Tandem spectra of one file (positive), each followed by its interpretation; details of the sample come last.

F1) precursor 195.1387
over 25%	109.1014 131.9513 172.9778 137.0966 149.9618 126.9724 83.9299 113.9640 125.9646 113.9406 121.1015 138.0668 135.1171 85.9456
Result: Likely formula C12H18O2 ([M+H]+, ion C12H19O2+). Some main peaks are unassigned, so the spectrum may be mixed. Observed at 3.5 min.

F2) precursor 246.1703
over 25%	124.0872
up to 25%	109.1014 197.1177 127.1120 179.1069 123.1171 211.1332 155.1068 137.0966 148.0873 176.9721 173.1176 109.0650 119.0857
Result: Likely formula C12H20O4 ([M+NH4]+, ion C12H24NO4+). Observed at 3.5 min.

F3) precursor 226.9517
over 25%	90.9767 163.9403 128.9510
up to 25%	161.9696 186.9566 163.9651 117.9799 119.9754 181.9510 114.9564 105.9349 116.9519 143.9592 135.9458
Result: Likely inorganic or metal-containing ion. Observed at 3.6 min.

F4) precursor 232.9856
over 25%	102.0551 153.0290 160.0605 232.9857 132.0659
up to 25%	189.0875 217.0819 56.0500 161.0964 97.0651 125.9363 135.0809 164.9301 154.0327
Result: Losses from the precursor: SO3 to 153.0290. No confident formula. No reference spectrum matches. Observed at 3.6 min.

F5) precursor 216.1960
over 25%	176.9722 80.9481 163.1482 [C12H19+ (loss of 2 H2O + NH3)] 128.9511
up to 25%	181.1589 [C12H21O+ (loss of H2O + NH3)] 121.1015 [C9H13+ (loss of C3H13NO2)] 83.0858 [C6H11+ (loss of C6H15NO2)] 123.0808 81.0701 [C6H9+ (loss of C6H17NO2)] 97.1013 [C7H13+ (loss of C5H13NO2)] 55.0548 [C4H7+ (loss of C8H19NO2)] 95.0856 [C7H11+ (loss of C5H15NO2)] 69.0702 [C5H9+ (loss of C7H17NO2)] 200.1289
Result: Composition C12H26NO2+; not identified further. Observed at 3.6 min.

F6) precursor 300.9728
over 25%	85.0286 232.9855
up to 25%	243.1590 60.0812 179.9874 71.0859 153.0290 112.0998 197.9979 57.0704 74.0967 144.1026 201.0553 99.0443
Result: Likely inorganic or metal-containing ion. A better scan would help confirm this. Observed at 3.6 min.

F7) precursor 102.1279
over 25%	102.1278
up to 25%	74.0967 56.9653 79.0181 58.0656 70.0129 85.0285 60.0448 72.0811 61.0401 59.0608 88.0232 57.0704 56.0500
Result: Likely formula C6H15N ([M+H]+, ion C6H16N+). Observed at 3.6 min.

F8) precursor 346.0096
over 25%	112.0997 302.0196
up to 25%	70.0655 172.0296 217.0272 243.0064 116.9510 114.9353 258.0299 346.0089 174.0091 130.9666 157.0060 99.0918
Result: Losses from the precursor: CO2 to 302.0196. By mass alone: 99.0918 C5H11N2+, 70.0655 C4H8N+. Often a marker: 70.0655 (proline immonium); isomers are possible. No confident formula. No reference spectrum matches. Observed at 3.7 min.

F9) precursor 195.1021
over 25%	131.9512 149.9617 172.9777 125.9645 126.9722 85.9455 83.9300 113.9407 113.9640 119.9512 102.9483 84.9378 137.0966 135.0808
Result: Tentative composition C11H15O3+. A better scan would help confirm this. Some main peaks are unassigned, so the spectrum may be mixed. Observed at 3.7 min.

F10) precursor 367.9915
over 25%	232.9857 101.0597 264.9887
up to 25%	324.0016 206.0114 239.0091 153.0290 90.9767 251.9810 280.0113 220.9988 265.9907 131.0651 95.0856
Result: Losses from the precursor: CO2 to 324.0016. By mass alone: 101.0597 C5H9O2+. No confident formula. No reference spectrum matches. Observed at 3.7 min.

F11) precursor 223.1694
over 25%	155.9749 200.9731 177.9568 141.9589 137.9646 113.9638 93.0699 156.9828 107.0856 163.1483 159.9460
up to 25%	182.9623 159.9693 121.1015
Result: Tentative composition C14H23O2+. Some main peaks are unassigned, so the spectrum may be mixed. Observed at 3.7 min.

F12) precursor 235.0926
over 25%	102.0551 [C4H8NO2+ from *CCNCC(=O)O] 160.0605 [C6H10NO4+ from *CCN(CC(=O)O)CC(=O)O] 235.0925 [C8H15N2O6+ precursor] 132.0659 [C5H10NO3+ (loss of C3H5NO3)]
up to 25%	56.0500 [C3H6N+ (loss of C5H9NO6)] 189.0874 [C7H13N2O4+ (loss of CH2O2)] 217.0820 [C8H13N2O5+ (loss of H2O)] 103.0584 114.0552 [C5H8NO2+ (loss of C3H7NO4)] 213.9229 143.0817 86.0601 88.0393 133.0692
Result: Likely Ethylenediaminetriacetic acid, O=C(O)CNCCN(CC(=O)O)CC(=O)O (C8H14N2O6, [M+H]+). Class: Carboxylic acids and derivatives. Observed at 3.7 min.
Structure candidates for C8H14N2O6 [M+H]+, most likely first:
  0.71 Ethylenediaminetriacetic acid, O=C(O)CNCCN(CC(=O)O)CC(=O)O
  0.29 none of these

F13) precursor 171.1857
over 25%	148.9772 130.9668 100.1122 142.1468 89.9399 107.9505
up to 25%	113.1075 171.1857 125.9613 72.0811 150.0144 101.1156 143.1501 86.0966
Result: Composition C10H23N2+; not identified further. A better scan would help confirm this. Some main peaks are unassigned, so the spectrum may be mixed. Observed at 3.7 min.

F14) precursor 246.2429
over 25%	246.2429 [C14H32NO2+ precursor]
up to 25%	124.0873 88.0758 106.0864 228.2323 [C14H30NO+ (loss of H2O)] 102.0915 70.0654 57.0704 [C4H9+ (loss of C10H23NO2)] 125.0906 176.9722 229.2360 71.0858 [C5H11+ (loss of C9H21NO2)] 193.1229 148.0871
Result: Composition C14H32NO2+; not identified further. Class: Fatty Acyls. Observed at 3.7 min.

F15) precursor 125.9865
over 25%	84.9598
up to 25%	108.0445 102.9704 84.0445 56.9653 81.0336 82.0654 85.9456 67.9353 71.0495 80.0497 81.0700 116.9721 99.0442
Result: Likely calcium adduct ion: CaC3H4NO2+. Observed at 3.8 min.

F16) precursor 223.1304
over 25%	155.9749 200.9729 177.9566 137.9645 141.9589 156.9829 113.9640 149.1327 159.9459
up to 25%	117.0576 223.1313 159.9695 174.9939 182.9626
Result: Composition C11H20NaO3+; not identified further. This ion alone may not settle the call. Some main peaks are unassigned, so the spectrum may be mixed. Observed at 3.8 min.

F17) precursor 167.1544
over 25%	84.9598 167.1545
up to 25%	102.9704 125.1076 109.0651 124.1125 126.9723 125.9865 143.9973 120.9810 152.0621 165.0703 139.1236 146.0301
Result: Tentative composition C10H19N2+. The call may need more than this one scan. Observed at 3.8 min.

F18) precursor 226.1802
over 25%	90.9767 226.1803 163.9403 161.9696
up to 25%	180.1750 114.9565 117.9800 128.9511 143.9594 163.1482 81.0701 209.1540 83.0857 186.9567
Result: Tentative composition C13H24NO2+. A better scan would help confirm this. Some main peaks are unassigned, so the spectrum may be mixed. Observed at 3.8 min.

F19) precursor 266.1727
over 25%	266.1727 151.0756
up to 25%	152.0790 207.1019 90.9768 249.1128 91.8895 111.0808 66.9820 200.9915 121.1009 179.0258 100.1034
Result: Composition C13H25NNaO3+; not identified further. This ion alone may not settle the call. Observed at 3.8 min.

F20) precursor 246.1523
over 25%	124.0873 246.1524 [C12H24NO2S+ precursor] 229.1258 [C12H21O2S+ (loss of NH3)] 142.1593 [C9H20N+ (loss of C3H4O2S)] 81.0701 [C6H9+ (loss of C6H15NO2S)]
up to 25%	200.1473 [C11H22NS+ (loss of CH2O2)] 87.0264 [C4H7S+ (loss of C8H17NO2)] 67.0546 [C5H7+ (loss of C7H17NO2S)] 69.0703 [C5H9+ (loss of C7H15NO2S)] 76.0218 [C2H6NS+ (loss of C10H18O2)] 230.1292 101.0420 [C5H9S+ (loss of C7H15NO2)] 58.9955 [C2H3S+ (loss of C10H21NO2)] 123.1170 [C9H15+ (loss of C3H9NO2S)]
Result: Composition C12H24NO2S+; not identified further. Class: Carboxylic acids and derivatives. Observed at 3.8 min.

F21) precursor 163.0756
over 25%	105.0337 [C7H5O+ (loss of C3H6O)] 163.0755 [C10H11O2+ precursor]
up to 25%	139.9824 100.0244 118.9679 119.9756 116.9521 116.9664 140.0303 146.0817 148.0872 107.0493 [C7H7O+ (loss of C3H4O)] 89.0598 80.9452
Result: Likely formula C10H10O2 ([M+H]+, ion C10H11O2+). Observed at 3.9 min.
Structure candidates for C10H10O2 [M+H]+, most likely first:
  0.27 Benzoylacetone, CC(=O)CC(=O)c1ccccc1
  0.14 Allyl benzoate, C=CCOC(=O)c1ccccc1
  0.08 1-hexa-1,3,5-triynoxybutan-2-ol, C#CC#CC#COCC(O)CC
  0.51 none of these

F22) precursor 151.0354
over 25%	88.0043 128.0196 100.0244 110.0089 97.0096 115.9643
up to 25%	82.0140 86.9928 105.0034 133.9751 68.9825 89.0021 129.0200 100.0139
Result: Likely magnesium adduct ion: MgC5H7N2O2+. A better scan would help confirm this. Observed at 3.9 min.

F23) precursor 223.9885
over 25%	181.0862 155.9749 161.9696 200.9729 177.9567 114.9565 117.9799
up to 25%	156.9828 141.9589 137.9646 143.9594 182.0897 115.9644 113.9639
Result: Likely inorganic or metal-containing ion. Observed at 3.9 min.

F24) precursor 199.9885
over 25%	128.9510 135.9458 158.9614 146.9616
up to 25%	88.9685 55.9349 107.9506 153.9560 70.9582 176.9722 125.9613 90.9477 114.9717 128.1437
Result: Likely inorganic or metal-containing ion. Observed at 3.9 min.

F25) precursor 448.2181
over 25%	237.1487 [C14H21O3+] 209.1175 [C12H17O3+] 251.1281 [C14H19O4+ (loss of C6H15NO6)]
up to 25%	337.2532 195.1386 [C12H19O2+] 181.0860 [C10H13O3+] 238.1526 319.2421 269.1387 [C14H21O5+ (loss of C6H13NO5)] 76.0395 210.1208 302.9470 109.1015 [C8H13+] 395.1725
Result: Tentative composition C20H34NO10+. Observed at 3.9 min.

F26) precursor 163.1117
over 25%	107.0493 [C7H7O+ (loss of C4H8)] 135.0808 [C9H11O+ (loss of C2H4)] 163.1118 [C11H15O+ precursor]
up to 25%	108.0526 100.0244 139.9826 71.0495 [C4H7O+ (loss of C7H8)] 136.0841 116.9519 105.0336 117.0548 146.0818 80.9452 119.9754
Result: Composition C11H15O+; not identified further. A better scan would help confirm this. Observed at 3.9 min.

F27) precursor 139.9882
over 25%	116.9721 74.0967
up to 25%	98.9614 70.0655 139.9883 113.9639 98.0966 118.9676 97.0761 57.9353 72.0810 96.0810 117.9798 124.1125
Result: Likely inorganic or metal-containing ion. Observed at 3.9 min.

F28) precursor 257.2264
over 25%	257.2264 [C19H29+ precursor] 147.1171 [C11H15+ (loss of C8H14)]
up to 25%	161.1325 [C12H17+ (loss of C7H12)] 168.0890 167.0858 175.1483 [C13H19+ (loss of C6H10)] 223.1693 121.1016 [C9H13+ (loss of C10H16)] 135.1172 [C10H15+ (loss of C9H14)] 95.0855 [C7H11+ (loss of C12H18)] 109.1013 [C8H13+ (loss of C11H16)] 149.1328 [C11H17+ (loss of C8H12)] 83.0856 [C6H11+ (loss of C13H18)] 81.0701 [C6H9+ (loss of C13H20)]
Result: Tentative composition C19H29+. Observed at 3.9 min.
Structure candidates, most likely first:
  0.13 Androstenol, CC12C=CCC1C1CCC3CC(O)CCC3(C)C1CC2 as [M+H-H2O]+
  0.11 Androstane-3,17-diol, CC12CCC3C(CCC4CC(O)CCC43C)C1CCC2O as [M+H-2H2O]+
  0.04 CC12CCC3C(CCC4(O)CCCCC34C)C1CCC2O as [M+H-2H2O]+
  0.04 CC12CCCCC1=CCC1C2CCC2(C)C(O)CCC12 as [M+H-H2O]+
  0.68 none of these

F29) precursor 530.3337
over 25%	257.2265 [C19H29+]
up to 25%	258.2297 141.0186 [C6H5O4+] 161.1325 [C12H17+] 202.0349 [C7H8NO6+] 272.0361 68.9330 218.2070 227.8083 292.9323 283.2414 [C21H31+] 202.1612 64.9779 94.9506
Result: Likely formula C27H44O9 ([M+NH4]+, ion C27H48NO9+). Class: Steroids and steroid derivatives. A better scan would help confirm this. Observed at 3.9 min.
Structure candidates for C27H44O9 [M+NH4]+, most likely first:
  0.30 Pregnanetriol 3a-O-b-glucuronide, CC(O)C1(O)CCC2C3CCC4CC(OC5OC(C(=O)O)C(O)C(O)C5O)CCC4(C)C3CCC21C
  0.06 CC(O)C1CCC2C3CC(OC4OC(C(=O)O)C(O)C(O)C4O)C4CC(O)CCC4(C)C3CCC12C
  0.04 CC(O)C1CCC2C3CC(O)C4CC(OC5OC(C(=O)O)C(O)C(O)C5O)CCC4(C)C3CCC12C
  0.03 CC12CCC(O)CC1CCC1C2CCC2(C)C(C(CO)OC3OC(C(=O)O)C(O)C(O)C3O)CCC12
  0.57 none of these

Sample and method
Sample origin: Homo sapiens
Mass spectrometer: Q Exactive
Study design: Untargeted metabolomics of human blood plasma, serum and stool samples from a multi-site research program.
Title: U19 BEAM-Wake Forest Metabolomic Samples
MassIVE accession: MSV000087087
